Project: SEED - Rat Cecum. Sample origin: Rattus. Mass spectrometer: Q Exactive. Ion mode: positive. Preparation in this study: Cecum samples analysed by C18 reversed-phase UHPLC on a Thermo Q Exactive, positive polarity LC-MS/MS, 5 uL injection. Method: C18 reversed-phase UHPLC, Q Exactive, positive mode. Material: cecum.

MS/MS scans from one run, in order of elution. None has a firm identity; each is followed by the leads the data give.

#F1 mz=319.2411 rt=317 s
319.243[100] = precursor
223.148[22] = C17H19+ (C7H12 lost)
209.133[21] = C16H17+
107.085[9] = C8H11+
159.117[8] = C12H15+
211.148[7] = C16H19+
121.101[7] = C9H13+
95.086[7] = C7H11+
263.179[6] = C20H23+ (C4H8 lost)
109.101[6] = C8H13+
145.101[5] = C11H13+
157.102[4] = C12H13+
197.132[4] = C15H17+
149.134[4]
249.161[4]
81.070[4] = C6H9+
219.829[4]
142.184[4]
Assignment: Best ion formula, uncertain: C24H31+. A better scan would help confirm this.

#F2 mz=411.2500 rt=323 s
411.248[100] = precursor
95.085[6] = C7H11+
107.085[5] = C8H11+
401.437[5]
81.070[5] = C6H9+
82.042[5]
157.100[4]
161.132[4] = C12H17+
Assignment: Best ion formula, uncertain: C24H36NaO4+.
Ranked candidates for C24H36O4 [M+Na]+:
  7alpha-hydroxy-3-oxochol-4-en-24-oate, CC(CCC(=O)O)C1CCC2C3C(O)CC4=CC(=O)CCC4(C)C3CCC12C: 23%
  3beta-Hydroxy-7-oxochol-5-en-24-oic Acid, CC(CCC(=O)O)C1CCC2C3C(=O)C=C4CC(O)CCC4(C)C3CCC12C: 4%
  not listed: 73%

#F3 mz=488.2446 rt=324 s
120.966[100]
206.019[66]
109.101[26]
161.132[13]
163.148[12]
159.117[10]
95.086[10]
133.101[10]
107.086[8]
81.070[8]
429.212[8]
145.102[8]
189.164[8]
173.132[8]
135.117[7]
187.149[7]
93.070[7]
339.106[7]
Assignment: Small ions: 173.132 C13H17+, 163.148 C12H19+, 161.132 C12H17+, 159.117 C12H15+, 135.117 C10H15+, 133.101 C10H13+, 109.101 C8H13+, 107.086 C8H11+, 95.086 C7H11+, 93.070 C7H9+, 81.070 C6H9+.

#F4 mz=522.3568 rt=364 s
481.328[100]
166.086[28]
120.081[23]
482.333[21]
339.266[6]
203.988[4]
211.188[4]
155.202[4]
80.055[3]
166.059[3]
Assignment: Small ions: 166.086 C9H12NO2+, 120.081 C8H10N+. Commonly read as 120.081 (phenylalanine immonium), though other structures fit.

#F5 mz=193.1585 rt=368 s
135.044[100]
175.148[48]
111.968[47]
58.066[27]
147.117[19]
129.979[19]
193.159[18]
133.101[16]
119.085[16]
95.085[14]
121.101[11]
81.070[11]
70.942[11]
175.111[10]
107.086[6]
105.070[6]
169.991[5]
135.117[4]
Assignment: C13H21O+; most likely C13H20O as [M+H]+. No structure assigned. Much of the strong signal is not assigned to this ion.

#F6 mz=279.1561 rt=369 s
279.156[100] = precursor
80.948[25]
81.070[22] = C6H9+
95.086[14] = C7H11+
67.055[14] = C5H7+
149.023[8]
109.101[7] = C8H13+
170.167[6]
234.746[6]
98.874[5]
Assignment: Best ion formula, uncertain: C14H24NaO4+. Another ion of the same compound would help confirm this.

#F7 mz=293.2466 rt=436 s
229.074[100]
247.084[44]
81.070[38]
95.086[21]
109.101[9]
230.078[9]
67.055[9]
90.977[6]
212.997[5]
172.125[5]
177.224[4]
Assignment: Ion formula C19H33O2+; adduct and structure open. A better scan would help confirm this. Much of the strong signal is not assigned to this ion.

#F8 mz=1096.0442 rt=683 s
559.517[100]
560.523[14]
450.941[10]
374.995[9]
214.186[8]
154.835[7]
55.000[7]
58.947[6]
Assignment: Ion formula C68H136N4NaO4+; adduct and structure open. Another ion of the same compound would help confirm this. Much of the strong signal is not assigned to this ion.
